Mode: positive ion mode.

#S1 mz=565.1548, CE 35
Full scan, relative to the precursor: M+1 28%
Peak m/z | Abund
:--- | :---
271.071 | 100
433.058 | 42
Best ion formula, uncertain: C26H29O14+. A better scan would help confirm this. Some main peaks are unassigned, so the spectrum may be mixed. It comes off at 2826 s.

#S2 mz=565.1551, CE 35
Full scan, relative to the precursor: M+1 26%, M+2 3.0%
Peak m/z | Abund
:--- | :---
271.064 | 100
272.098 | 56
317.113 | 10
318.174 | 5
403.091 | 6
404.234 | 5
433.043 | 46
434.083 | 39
Best ion formula, uncertain: C26H29O14+. A better scan would help confirm this. It comes off at 2822 s.

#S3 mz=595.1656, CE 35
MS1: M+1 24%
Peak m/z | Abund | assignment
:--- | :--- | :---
301.101 | 72 | C24H13+
302.064 | 100 | C12H14O9+•
434.190 | 6 | 
463.293 | 20 | 
464.170 | 51 | 
Best ion formula, uncertain: C27H31O15+. It comes off at 2831 s.
Possible structures for C27H31O15 [M]+ (probability): Cyanidin-3-O-rutinoside, CC1OC(OCC2OC(Oc3cc4c(O)cc(O)cc4[o+]c3-c3ccc(O)c(O)c3)C(O)C(O)C2O)C(O)C(O)C1O: 0.26; none of these: 0.74

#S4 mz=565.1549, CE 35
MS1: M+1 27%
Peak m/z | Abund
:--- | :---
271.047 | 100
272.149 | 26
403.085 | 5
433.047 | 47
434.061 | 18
The ion is C26H29O14+. A better scan would help confirm this. It comes off at 2846 s.

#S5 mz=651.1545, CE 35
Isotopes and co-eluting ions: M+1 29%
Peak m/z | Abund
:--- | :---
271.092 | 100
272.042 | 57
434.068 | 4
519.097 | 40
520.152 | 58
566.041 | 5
Formula candidates: C23H32N4O16P+ (score 0.17, explains 95%). It comes off at 2882 s.

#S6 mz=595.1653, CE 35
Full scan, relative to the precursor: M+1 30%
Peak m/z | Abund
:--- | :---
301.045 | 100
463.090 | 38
The ion is C27H31O15+. A better scan would help confirm this. Some main peaks are unassigned, so the spectrum may be mixed. It comes off at 2853 s.

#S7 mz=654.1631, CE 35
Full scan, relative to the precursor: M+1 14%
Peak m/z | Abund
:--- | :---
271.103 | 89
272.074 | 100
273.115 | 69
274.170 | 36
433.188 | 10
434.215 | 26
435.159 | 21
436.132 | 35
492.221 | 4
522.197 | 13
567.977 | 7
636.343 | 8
Formula candidates: C21H37NO20P+ (score 0.21, explains 84%). It comes off at 2848 s.

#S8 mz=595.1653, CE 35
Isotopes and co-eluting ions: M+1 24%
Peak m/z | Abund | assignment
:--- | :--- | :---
301.071 | 74 | C16H13O6+
302.064 | 100 | C12H14O9+•
434.220 | 7 | 
463.078 | 16 | 
464.048 | 59 | 
Best ion formula, uncertain: C27H31O15+. It comes off at 2829 s.

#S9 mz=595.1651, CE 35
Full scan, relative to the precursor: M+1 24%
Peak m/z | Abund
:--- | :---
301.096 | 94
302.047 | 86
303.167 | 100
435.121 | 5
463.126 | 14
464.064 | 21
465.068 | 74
The ion is C27H31O15+. A better scan would help confirm this. Some main peaks are unassigned, so the spectrum may be mixed. It comes off at 2813 s.

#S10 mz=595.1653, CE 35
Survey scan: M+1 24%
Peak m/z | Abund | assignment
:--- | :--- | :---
301.086 | 100 | C20H13O3+
463.109 | 37 | C18H23O14+
Best ion formula, uncertain: C27H31O15+. A better scan would help confirm this. It comes off at 2829 s.

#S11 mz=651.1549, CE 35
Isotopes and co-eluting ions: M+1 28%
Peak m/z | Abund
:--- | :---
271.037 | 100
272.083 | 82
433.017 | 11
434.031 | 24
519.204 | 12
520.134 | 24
Formula candidates: C21H37N2O17P2+ (score 0.25, explains 98%). It comes off at 2856 s.

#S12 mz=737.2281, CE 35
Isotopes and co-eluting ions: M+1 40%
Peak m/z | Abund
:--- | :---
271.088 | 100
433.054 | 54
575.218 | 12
Formula candidates: C33H38N4NaO14+ (score 0.08, explains 100%). It comes off at 2869 s.

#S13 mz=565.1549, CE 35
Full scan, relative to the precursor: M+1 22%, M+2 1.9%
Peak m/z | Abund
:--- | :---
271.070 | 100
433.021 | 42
The ion is C26H29O14+. A better scan would help confirm this. Some main peaks are unassigned, so the spectrum may be mixed. It comes off at 2848 s.

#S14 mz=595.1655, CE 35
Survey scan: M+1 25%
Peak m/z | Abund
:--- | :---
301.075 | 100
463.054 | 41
The ion is C27H31O15+. A better scan would help confirm this. It comes off at 2855 s.

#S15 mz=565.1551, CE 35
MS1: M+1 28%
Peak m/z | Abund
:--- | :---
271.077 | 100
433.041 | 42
Best ion formula, uncertain: C26H29O14+. A better scan would help confirm this. It comes off at 2824 s.

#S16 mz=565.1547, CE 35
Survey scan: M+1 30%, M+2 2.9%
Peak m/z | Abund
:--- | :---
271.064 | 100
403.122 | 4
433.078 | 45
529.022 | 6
The ion is C26H29O14+. It comes off at 2853 s.

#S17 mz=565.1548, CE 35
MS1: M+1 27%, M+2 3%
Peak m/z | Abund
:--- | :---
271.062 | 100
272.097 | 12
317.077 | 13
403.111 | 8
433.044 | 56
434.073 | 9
Best ion formula, uncertain: C26H29O14+. A better scan would help confirm this. It comes off at 2833 s.

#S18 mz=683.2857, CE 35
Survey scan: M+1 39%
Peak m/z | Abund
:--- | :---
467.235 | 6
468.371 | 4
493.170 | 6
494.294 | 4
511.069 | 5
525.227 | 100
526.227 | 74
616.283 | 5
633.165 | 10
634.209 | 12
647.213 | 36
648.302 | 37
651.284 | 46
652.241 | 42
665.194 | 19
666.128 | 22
No confident match or formula. It comes off at 2869 s.

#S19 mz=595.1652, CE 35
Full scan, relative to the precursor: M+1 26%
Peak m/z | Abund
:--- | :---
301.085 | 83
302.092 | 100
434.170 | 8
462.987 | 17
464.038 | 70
Best ion formula, uncertain: C27H31O15+. A better scan would help confirm this. It comes off at 2833 s.

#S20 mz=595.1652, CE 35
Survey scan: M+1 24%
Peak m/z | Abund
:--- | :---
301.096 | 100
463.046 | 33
The ion is C27H31O15+. A better scan would help confirm this. Some main peaks are unassigned, so the spectrum may be mixed. It comes off at 2827 s.

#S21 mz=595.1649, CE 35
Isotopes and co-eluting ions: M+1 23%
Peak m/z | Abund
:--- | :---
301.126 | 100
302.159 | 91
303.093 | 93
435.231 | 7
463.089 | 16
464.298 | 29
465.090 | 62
The ion is C27H31O15+. A better scan would help confirm this. It comes off at 2815 s.

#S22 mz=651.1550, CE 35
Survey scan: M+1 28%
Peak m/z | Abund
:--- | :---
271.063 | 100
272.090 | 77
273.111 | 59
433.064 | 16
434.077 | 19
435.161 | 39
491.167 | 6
Formula candidates: C23H32N4O16P+ (score 0.09, explains 87%). It comes off at 2834 s.

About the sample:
Listed for the study as a whole: Petroselinum crispum, blank sample
Mass spectrometer: LTQ-FT (Thermo Fisher Scientific)
Run details: organism: Petroselinum crispum; cultivar: Paramount; tissue: shoot
Project: LC-MS analysis of parsley
Accession: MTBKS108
